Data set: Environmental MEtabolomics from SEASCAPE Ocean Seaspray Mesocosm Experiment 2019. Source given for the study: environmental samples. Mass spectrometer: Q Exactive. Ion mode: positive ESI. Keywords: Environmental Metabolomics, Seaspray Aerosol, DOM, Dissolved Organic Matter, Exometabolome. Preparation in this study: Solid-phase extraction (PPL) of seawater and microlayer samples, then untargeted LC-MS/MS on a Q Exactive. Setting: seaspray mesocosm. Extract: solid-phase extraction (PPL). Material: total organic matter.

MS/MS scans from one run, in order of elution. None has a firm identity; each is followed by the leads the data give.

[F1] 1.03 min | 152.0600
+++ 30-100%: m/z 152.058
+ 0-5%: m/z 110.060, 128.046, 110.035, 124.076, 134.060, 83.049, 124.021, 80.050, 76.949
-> By mass alone: 80.050 C5H6N+.

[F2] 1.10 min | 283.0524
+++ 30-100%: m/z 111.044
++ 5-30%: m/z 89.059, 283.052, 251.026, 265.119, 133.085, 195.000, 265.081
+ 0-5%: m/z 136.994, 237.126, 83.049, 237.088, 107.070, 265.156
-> By mass alone: 89.059 C4H9O2+. Often a marker: 89.059 (polyethylene glycol unit); isomers are possible. Candidate ion formulas, none certain: C7H15N4O4S2+, score 0.12.

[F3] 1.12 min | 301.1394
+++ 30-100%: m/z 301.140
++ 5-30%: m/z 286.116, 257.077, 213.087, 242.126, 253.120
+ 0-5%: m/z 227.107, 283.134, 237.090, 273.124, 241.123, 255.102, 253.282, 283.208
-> Candidate ion formulas, none certain: C13H21N2O6+, score 0.28.

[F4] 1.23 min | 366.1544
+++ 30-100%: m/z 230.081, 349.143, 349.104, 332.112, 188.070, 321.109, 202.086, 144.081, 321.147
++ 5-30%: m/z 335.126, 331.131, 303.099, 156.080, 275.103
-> Best ion formula, uncertain: C18H24NO7+. Some main peaks are unassigned, so the spectrum may be mixed.

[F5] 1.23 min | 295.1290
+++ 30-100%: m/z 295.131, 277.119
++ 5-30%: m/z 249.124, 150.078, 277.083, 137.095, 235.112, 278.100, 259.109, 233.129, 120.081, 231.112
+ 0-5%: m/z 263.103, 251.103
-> Precursor loses H2O to 277.119, 2 H2O to 259.109, CH2O2 to 249.124, CH2O2 + H2O to 231.112. By mass alone: 150.078 C6H8N5+, 120.081 C8H10N+. Often a marker: 120.081 (phenylalanine immonium); isomers are possible.

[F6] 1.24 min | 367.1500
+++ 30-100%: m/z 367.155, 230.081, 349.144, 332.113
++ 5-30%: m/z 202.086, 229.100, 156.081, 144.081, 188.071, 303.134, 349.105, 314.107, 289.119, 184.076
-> Precursor loses H2O + NH3 to 332.113, CH2O2 + H2O to 303.134. By mass alone: 156.081 C11H10N+, 144.081 C10H10N+.

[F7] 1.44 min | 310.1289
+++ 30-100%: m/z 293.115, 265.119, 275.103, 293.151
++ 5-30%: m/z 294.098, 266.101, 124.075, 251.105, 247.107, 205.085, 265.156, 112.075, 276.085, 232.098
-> By mass alone: 124.075 C7H10NO+.

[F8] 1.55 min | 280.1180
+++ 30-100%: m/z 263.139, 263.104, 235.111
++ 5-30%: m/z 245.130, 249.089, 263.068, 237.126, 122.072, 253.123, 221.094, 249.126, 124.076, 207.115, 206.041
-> By mass alone: 124.076 C7H10NO+.
